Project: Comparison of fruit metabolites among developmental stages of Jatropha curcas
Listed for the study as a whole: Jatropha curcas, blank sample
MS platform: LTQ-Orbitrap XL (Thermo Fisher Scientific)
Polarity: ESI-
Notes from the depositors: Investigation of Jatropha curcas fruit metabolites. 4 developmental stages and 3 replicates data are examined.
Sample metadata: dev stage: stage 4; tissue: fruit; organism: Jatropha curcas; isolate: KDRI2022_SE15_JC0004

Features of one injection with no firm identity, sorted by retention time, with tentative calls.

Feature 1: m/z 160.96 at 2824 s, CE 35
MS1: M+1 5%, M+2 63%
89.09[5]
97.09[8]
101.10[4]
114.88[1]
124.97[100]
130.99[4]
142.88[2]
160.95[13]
Best ion formula, uncertain: C6H3Cl2O-. May be an in-source fragment.

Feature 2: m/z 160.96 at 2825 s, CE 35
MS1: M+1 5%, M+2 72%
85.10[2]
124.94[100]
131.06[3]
Best ion formula, uncertain: C6H3Cl2O-. This scan alone may not settle the call.

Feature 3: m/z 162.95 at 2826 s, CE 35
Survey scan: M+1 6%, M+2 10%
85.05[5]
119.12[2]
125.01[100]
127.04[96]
Best ion formula, uncertain: C6H3Cl2O-. What was isolated is the M+2 isotope of that ion.

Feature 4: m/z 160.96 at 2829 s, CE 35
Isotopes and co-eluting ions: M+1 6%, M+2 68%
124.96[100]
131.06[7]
Best ion formula, uncertain: C6H3Cl2O-. This scan alone may not settle the call.

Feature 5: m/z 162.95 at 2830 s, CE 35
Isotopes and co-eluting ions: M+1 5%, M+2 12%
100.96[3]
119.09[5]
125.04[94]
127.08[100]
Best ion formula, uncertain: C6H3Cl2O-. What was isolated is the M+2 isotope of that ion.

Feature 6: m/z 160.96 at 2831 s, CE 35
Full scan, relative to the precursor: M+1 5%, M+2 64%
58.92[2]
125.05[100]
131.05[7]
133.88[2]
Best ion formula, uncertain: C6H3Cl2O-. This scan alone may not settle the call.

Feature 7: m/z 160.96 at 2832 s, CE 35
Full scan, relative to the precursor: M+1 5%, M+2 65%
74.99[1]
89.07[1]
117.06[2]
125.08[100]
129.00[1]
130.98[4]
Best ion formula, uncertain: C6H3Cl2O-. This scan alone may not settle the call.

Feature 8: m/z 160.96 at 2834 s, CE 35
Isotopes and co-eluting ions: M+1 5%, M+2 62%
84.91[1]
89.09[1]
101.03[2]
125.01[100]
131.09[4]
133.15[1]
Best ion formula, uncertain: C6H3Cl2O-. This scan alone may not settle the call.

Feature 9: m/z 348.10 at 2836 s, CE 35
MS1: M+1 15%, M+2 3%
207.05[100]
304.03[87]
Tentatively Ampicillin, CC1(C)SC2C(NC(=O)C(N)c3ccccc3)C(=O)N2C1C(=O)O or a related isomer (C16H19N3O4S, [M-H]-). This scan alone may not settle the call. (p = 0.68).
Chance of each structure for C16H19N3O4S [M-H]-: 0.68 Ampicillin, CC1(C)SC2C(NC(=O)C(N)c3ccccc3)C(=O)N2C1C(=O)O; 0.03 Penicillin T, CC1(C)SC2C(NC(=O)Cc3ccc(N)cc3)C(=O)N2C1C(=O)O; 0.29 something else

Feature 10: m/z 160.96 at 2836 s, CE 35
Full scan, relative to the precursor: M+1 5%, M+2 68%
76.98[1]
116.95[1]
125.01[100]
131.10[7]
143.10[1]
Best ion formula, uncertain: C6H3Cl2O-. This scan alone may not settle the call.

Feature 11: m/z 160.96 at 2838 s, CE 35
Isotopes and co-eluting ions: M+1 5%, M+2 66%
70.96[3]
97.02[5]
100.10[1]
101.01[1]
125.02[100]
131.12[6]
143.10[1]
Best ion formula, uncertain: C6H3Cl2O-. This scan alone may not settle the call.

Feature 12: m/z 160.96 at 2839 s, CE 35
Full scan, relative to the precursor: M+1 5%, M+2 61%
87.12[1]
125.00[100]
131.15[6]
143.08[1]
Best ion formula, uncertain: C6H3Cl2O-. This scan alone may not settle the call.

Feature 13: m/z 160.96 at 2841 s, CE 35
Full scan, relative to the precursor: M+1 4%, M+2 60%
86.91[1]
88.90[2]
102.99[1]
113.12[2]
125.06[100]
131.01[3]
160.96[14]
Best ion formula, uncertain: C6H3Cl2O-. This scan alone may not settle the call.

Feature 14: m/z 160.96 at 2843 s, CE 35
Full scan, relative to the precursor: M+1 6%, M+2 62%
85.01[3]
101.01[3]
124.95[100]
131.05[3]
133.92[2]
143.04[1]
Best ion formula, uncertain: C6H3Cl2O-. This scan alone may not settle the call.

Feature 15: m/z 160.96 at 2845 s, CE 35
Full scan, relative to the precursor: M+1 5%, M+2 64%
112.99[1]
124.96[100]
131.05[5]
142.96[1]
Reads as inorganic or metal-containing ion. (p = 0.65)

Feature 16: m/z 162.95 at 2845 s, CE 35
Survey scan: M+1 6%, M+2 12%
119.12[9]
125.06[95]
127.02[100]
Best ion formula, uncertain: C6H3Cl2O-. What was isolated is the M+2 isotope of that ion.

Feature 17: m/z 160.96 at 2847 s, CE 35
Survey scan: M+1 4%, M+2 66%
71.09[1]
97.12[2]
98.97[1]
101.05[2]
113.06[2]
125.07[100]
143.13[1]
Best ion formula, uncertain: C6H3Cl2O-. This scan alone may not settle the call.

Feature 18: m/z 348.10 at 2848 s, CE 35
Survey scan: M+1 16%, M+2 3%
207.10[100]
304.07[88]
Best ion formula, uncertain: C16H18N3O4S-. This scan alone may not settle the call.

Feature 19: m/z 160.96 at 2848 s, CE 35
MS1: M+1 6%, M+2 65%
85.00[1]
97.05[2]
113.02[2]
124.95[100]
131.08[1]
Best ion formula, uncertain: C6H3Cl2O-. This scan alone may not settle the call.

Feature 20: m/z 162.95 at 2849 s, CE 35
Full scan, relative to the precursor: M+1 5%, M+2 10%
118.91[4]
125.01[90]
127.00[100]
Reads as inorganic or metal-containing ion. This scan alone may not settle the call. (p = 0.78)

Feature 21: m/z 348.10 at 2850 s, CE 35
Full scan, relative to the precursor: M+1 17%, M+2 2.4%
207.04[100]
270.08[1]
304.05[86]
Tentatively Ampicillin, CC1(C)SC2C(NC(=O)C(N)c3ccccc3)C(=O)N2C1C(=O)O or a related isomer (C16H19N3O4S, [M-H]-). This scan alone may not settle the call. (p = 0.54).
Chance of each structure for C16H19N3O4S [M-H]-: 0.54 Ampicillin, CC1(C)SC2C(NC(=O)C(N)c3ccccc3)C(=O)N2C1C(=O)O; 0.04 Penicillin T, CC1(C)SC2C(NC(=O)Cc3ccc(N)cc3)C(=O)N2C1C(=O)O; 0.42 something else

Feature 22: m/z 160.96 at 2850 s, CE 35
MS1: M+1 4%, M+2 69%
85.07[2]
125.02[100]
Best ion formula, uncertain: C6H3Cl2O-. This scan alone may not settle the call.
